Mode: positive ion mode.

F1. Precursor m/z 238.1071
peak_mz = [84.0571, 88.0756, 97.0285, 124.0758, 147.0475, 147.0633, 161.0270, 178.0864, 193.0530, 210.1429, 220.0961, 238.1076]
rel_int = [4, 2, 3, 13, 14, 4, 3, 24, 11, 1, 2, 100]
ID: Small ions: 124.0758 C7H10NO+, 97.0285 C5H5O2+, 88.0756 C4H10NO+. No formula scored well. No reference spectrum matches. Retention time: 1.0 min.

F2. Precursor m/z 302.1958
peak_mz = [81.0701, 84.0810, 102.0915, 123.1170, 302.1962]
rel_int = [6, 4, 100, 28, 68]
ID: Small ions: 123.1170 C9H15+, 102.0915 C5H12NO+, 81.0701 C6H9+. No formula scored well. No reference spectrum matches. Retention time: 2.3 min.

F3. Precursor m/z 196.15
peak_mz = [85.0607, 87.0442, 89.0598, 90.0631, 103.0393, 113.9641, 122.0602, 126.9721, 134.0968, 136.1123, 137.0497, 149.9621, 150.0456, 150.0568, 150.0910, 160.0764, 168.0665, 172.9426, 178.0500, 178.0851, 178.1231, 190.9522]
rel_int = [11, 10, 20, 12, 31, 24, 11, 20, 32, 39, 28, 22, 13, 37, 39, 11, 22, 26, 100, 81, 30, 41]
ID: No formula scored well. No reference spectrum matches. Retention time: 1.0 min.

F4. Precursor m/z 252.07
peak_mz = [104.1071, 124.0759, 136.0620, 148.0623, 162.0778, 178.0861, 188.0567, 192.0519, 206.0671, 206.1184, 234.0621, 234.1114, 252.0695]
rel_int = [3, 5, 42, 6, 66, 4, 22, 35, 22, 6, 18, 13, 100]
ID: Small ions: 136.0620 C5H6N5+, 124.0759 C7H10NO+. Commonly read as 136.0620 (protonated adenine), though other structures fit. No formula scored well. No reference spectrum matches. Retention time: 0.9 min.

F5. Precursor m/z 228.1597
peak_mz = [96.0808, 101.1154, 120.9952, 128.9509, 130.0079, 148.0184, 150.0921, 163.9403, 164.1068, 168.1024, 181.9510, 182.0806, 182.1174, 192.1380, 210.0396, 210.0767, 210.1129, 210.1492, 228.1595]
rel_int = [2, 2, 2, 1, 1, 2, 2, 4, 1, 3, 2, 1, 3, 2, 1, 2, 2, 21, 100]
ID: Small ions: 168.1024 C9H14NO2+, 96.0808 C6H10N+. No formula scored well. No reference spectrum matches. Retention time: 1.0 min.

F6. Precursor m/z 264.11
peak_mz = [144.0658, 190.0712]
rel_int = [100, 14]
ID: Small ions: 144.0658 C6H10NO3+. No formula scored well. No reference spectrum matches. Retention time: 1.2 min.

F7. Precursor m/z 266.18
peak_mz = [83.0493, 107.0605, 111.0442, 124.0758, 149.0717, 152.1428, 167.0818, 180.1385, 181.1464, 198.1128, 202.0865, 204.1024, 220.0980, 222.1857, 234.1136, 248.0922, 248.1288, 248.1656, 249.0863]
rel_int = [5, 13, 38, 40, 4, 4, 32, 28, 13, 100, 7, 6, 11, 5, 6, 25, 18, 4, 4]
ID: No formula scored well. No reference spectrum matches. Retention time: 2.3 min.

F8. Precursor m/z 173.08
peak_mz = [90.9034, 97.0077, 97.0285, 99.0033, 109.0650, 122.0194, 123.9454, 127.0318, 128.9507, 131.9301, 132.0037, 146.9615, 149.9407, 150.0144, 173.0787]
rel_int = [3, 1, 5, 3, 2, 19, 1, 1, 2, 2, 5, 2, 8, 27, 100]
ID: Small ions: 109.0650 C7H9O+, 97.0285 C5H5O2+. No formula scored well. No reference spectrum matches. Retention time: 1.0 min.

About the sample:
Sample origin: Pseudo-nitzschia multiseries
MS platform: Q-Exactive
Material: culture dissolved organic matter
Extract: filtered (DOM)
Project: Pseudonitzschia Metabolomes
